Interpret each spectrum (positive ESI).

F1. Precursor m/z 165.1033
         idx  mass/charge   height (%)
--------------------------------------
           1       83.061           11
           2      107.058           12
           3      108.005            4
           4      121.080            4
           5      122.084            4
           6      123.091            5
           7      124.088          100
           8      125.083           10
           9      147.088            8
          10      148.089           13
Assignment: By mass alone: 83.061 C4H7N2+. Formula candidates: C9H13N2O+ (52% of fragment height). Retention 9.3 min.

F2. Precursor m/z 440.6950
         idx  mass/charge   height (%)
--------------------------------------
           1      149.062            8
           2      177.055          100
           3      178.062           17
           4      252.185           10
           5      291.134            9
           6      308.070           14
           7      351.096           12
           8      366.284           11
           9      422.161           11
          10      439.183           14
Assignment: No confident match or formula. Retention 4.1 min.

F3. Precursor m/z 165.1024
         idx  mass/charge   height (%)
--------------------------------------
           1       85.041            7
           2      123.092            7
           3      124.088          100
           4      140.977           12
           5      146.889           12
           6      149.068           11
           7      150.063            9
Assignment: By mass alone: 123.092 C7H11N2+. Formula candidates: C9H13N2O+ (44% of fragment height). Retention 7.3 min.

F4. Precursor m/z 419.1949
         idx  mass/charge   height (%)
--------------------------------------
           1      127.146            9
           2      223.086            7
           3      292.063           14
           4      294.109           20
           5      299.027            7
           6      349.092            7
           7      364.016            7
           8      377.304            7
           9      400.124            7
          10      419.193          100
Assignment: Ion formula C23H28N2NaO4+; adduct and structure open. This ion alone may not settle the call. Retention 3.9 min.

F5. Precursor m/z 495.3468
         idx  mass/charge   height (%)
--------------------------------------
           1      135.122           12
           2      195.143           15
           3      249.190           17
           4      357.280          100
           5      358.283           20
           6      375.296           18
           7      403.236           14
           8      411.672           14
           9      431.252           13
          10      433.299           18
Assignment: Best ion formula, uncertain: C30H48NaO4+. This scan alone may not settle the call. Some main peaks are unassigned, so the spectrum may be mixed. Retention 5.2 min.

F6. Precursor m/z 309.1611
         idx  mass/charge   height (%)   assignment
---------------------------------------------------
           1       95.078            9
           2      144.081          100   C10H10N+
           3      145.000           11
           4      161.111           20
           5      185.015            7
           6      198.105            6
           7      199.060            7
           8      221.146            7
           9      273.091            8
          10      286.996            7
Assignment: Best ion formula, uncertain: C19H21N2O2+. Retention 3.8 min.
Ranked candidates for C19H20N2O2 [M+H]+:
N-[2-(1H-indol-3-yl)ethyl]-2-(2-methoxyphenyl)acetamide, COc1ccccc1CC(=O)NCCc1c[nH]c2ccccc12 (7%)
N-[2-(1H-indol-3-yl)ethyl]-3-phenoxypropanamide, O=C(CCOc1ccccc1)NCCc1c[nH]c2ccccc12 (4%)
3-(4-hydroxyphenyl)-N-[2-(1H-indol-3-yl)ethyl]propanamide, O=C(CCc1ccc(O)cc1)NCCc1c[nH]c2ccccc12 (in silico) (4%)
3-(3-hydroxyphenyl)-N-[2-(1H-indol-3-yl)ethyl]propanamide, O=C(CCc1cccc(O)c1)NCCc1c[nH]c2ccccc12 (in silico) (3%)
none of these (82%)

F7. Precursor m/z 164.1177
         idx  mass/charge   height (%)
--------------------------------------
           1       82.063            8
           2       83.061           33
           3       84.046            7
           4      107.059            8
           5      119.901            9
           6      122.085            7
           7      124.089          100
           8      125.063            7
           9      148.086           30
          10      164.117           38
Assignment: Best ion formula, uncertain: C9H14N3+. This scan alone may not settle the call. Retention 8.9 min.

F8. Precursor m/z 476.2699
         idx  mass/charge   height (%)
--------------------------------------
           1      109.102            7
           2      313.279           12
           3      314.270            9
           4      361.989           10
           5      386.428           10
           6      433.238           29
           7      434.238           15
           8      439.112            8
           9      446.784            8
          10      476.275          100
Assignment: By mass alone: 109.102 C8H13+. Retention 6.0 min.

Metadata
Source: Homo sapiens
Acquired on: impact
Extract: ethanol-water (9:1)
Time: day 24
Material: feces
Method: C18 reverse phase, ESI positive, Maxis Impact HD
Clinical group: healthy
Data set: Malawi Legume Study
